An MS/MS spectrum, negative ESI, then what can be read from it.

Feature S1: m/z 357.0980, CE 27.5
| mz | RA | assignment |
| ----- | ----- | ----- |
| 205.086 | 100 | C12H13O3- |
| 121.028 | 17 |  |
| 124.016 | 9 |  |
| 123.008 | 9 |  |
| 150.031 | 7 |  |
| 125.023 | 6 |  |
| 206.090 | 6 |  |
| 177.091 | 6 |  |
| 182.021 | 5 |  |
| 285.113 | 4 | C17H17O4- (loss of C2O3) |
| 329.102 | 3 |  |
| 151.003 | 3 |  |
| 108.021 | 2 |  |
| 109.029 | 2 |  |
| 357.099 | 2 | precursor |
| 59.012 | 2 |  |
| 93.033 | 2 |  |
| 161.096 | 1 |  |
| 171.102 | 1 |  |
| 161.023 | 1 |  |
| 119.049 | 1 |  |
| 133.028 | 1 |  |
| 95.013 | 1 |  |
| 135.044 | 1 |  |
| 203.070 | 1 |  |
| 295.097 | 1 |  |
| 69.033 | 1 |  |
| 149.023 | 1 |  |
| 221.081 | 1 |  |
| 313.108 | 1 |  |
Call: C19H17O7-; most likely C19H18O7 as [M-H]-. No structure assigned. (p = 0.81).

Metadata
Species named by the depositors: Morus alba
Instrument: Q Exactive
Project: Reference metabolome of Morus alba, several tissues, redundant spectra removed
